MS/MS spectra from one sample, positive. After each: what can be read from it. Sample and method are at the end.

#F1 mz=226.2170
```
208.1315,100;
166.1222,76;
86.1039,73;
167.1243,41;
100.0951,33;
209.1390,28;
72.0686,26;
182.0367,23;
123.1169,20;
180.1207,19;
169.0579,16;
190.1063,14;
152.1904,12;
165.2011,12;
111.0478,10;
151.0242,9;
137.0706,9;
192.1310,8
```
Small ions: 123.1169 C9H15+. It comes off at 2534 s.

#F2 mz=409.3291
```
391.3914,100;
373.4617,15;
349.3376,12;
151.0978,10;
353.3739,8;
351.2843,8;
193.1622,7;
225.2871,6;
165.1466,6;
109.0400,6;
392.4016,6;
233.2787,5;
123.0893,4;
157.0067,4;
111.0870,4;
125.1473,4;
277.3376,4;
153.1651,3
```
Small ions: 151.0978 C7H11N4+, 109.0400 C5H5N2O+. It comes off at 2387 s.

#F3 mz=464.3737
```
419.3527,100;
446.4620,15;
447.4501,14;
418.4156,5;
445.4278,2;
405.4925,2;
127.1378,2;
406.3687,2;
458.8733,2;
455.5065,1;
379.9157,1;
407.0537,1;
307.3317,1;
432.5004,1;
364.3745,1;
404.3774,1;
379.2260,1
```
Precursor loses CH3NO to 419.3527. Ranked ion formulas (unconfirmed): C28H50NO4+, score 0.28. It comes off at 2397 s.

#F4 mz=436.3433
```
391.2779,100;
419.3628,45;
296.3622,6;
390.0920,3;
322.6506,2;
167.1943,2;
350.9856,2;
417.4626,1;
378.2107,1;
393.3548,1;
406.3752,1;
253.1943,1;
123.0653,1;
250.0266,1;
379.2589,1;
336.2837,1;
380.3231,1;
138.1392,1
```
Best ion formula, uncertain: C26H46NO4+. This scan alone may not settle the call. Some main peaks are unassigned, so the spectrum may be mixed. It comes off at 2302 s.

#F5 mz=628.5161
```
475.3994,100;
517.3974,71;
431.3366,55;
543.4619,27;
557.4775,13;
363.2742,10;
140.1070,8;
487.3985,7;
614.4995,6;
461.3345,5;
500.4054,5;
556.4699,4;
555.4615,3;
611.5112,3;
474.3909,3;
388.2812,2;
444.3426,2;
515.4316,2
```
Small ions: 140.1070 C8H14NO+. Ranked ion formulas (unconfirmed): C36H70NO7+, score 0.30. It comes off at 2159 s.

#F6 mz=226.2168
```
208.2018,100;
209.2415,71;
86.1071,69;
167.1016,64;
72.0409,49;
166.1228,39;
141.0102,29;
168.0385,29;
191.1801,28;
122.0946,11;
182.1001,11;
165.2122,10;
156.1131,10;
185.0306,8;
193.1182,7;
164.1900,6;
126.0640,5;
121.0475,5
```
Precursor loses H2O + NH3 to 191.1801. It comes off at 2388 s.

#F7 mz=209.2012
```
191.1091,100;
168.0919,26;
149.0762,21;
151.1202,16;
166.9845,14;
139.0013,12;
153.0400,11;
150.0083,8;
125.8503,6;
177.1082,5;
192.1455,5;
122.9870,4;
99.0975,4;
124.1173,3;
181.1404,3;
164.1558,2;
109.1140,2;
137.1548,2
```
Best ion formula, uncertain: C13H25N2+. This scan alone may not settle the call. Some main peaks are unassigned, so the spectrum may be mixed. It comes off at 2139 s.

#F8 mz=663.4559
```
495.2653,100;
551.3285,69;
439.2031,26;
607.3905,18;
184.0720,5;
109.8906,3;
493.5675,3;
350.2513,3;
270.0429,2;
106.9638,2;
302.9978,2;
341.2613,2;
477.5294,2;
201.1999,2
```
[M+H]+ of C42H63O4P, probably Tris(2,4-di-tert-butylphenyl)phosphate, CC(C)(C)c1ccc(OP(=O)(Oc2ccc(C(C)(C)C)cc2C(C)(C)C)Oc2ccc(C(C)(C)C)cc2C(C)(C)C)c(C(C)(C)C)c1. Estimated probability 0.79. It comes off at 2121 s.
Ranked candidates for C42H63O4P [M+H]+: 0.79 Tris(2,4-di-tert-butylphenyl)phosphate, CC(C)(C)c1ccc(OP(=O)(Oc2ccc(C(C)(C)C)cc2C(C)(C)C)Oc2ccc(C(C)(C)C)cc2C(C)(C)C)c(C(C)(C)C)c1 | 0.04 tris(3,5-ditert-butylphenyl) phosphate, CC(C)(C)c1cc(OP(=O)(Oc2cc(C(C)(C)C)cc(C(C)(C)C)c2)Oc2cc(C(C)(C)C)cc(C(C)(C)C)c2)cc(C(C)(C)C)c1 | 0.17 something else
Assigned peaks: 439.2031 = C26H32O4P+ | 495.2653 = C30H40O4P+ | 551.3285 = C34H48O4P+ | 607.3905 = C38H56O4P+ (C4H8 lost)

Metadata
Organism: Homo sapiens
Instrument: LTQ Orbitrap Velos
Treatment: mock infection (no virus)
Material: primary lung fibroblasts
Method: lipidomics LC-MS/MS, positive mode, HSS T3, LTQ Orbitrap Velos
Time: 0 h
Data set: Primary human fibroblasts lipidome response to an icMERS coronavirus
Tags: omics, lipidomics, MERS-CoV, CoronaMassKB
